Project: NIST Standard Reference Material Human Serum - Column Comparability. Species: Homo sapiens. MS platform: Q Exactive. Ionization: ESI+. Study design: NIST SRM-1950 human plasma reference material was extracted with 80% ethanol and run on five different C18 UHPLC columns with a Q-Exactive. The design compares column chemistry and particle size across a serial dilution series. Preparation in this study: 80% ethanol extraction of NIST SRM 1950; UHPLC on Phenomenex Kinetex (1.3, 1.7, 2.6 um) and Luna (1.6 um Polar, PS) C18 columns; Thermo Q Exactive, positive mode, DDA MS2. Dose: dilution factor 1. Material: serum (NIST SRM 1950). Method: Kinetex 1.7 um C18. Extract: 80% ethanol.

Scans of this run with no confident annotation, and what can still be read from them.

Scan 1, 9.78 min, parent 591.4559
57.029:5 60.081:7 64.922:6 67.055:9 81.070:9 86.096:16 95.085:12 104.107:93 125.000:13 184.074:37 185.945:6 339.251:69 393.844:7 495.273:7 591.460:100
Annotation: By mass alone: 104.107 C5H14NO+, 95.085 C7H11+, 86.096 C5H12N+, 81.070 C6H9+, 67.055 C5H7+, 60.081 C3H10N+. Often a marker: 104.107 (choline); isomers are possible.

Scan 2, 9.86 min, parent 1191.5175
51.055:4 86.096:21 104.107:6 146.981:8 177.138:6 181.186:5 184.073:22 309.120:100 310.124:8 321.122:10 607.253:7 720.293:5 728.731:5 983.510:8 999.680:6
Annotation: By mass alone: 104.107 C5H14NO+, 86.096 C5H12N+.

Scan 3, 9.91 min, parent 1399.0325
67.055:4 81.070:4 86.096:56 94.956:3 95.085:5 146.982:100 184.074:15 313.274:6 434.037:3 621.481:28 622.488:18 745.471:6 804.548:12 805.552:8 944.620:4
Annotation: By mass alone: 95.085 C7H11+, 86.096 C5H12N+.

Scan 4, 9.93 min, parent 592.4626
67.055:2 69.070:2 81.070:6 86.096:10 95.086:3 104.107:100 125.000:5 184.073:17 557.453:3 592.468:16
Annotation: By mass alone: 104.107 C5H14NO+, 86.096 C5H12N+, 81.070 C6H9+. Often a marker: 104.107 (choline); isomers are possible.

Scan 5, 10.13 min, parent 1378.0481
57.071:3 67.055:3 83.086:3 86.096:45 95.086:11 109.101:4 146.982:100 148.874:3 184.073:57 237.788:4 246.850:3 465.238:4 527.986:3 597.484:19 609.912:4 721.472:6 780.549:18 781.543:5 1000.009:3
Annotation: By mass alone: 95.086 C7H11+, 86.096 C5H12N+.

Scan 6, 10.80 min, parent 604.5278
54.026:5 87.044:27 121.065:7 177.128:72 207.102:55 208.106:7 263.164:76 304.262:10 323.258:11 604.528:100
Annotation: Ion formula probably C38H70NO4+.
Fragment ions: m/z 604.528 precursor | m/z 323.258 C20H35O3+ | m/z 304.262 C20H34NO+ | m/z 263.164 C16H23O3+ | m/z 207.102 C12H15O3+ | m/z 177.128 C12H17O+ | m/z 121.065 C8H9O+ | m/z 87.044 C4H7O2+

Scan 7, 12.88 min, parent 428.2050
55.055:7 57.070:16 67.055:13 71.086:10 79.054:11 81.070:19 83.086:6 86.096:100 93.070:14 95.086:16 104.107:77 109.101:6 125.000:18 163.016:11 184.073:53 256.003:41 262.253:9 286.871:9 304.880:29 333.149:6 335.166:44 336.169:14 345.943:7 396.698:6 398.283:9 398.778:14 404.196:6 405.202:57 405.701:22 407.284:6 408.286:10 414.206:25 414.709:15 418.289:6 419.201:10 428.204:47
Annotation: By mass alone: 109.101 C8H13+, 104.107 C5H14NO+, 95.086 C7H11+, 93.070 C7H9+, 86.096 C5H12N+, 83.086 C6H11+, 81.070 C6H9+, 79.054 C6H7+, 71.086 C5H11+, 67.055 C5H7+, 57.070 C4H9+, 55.055 C4H7+. Often a marker: 104.107 (choline); isomers are possible.

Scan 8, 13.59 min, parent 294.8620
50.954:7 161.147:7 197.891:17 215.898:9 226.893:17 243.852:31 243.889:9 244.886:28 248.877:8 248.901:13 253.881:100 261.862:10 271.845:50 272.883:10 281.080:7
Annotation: Likely inorganic or metal-containing ion.
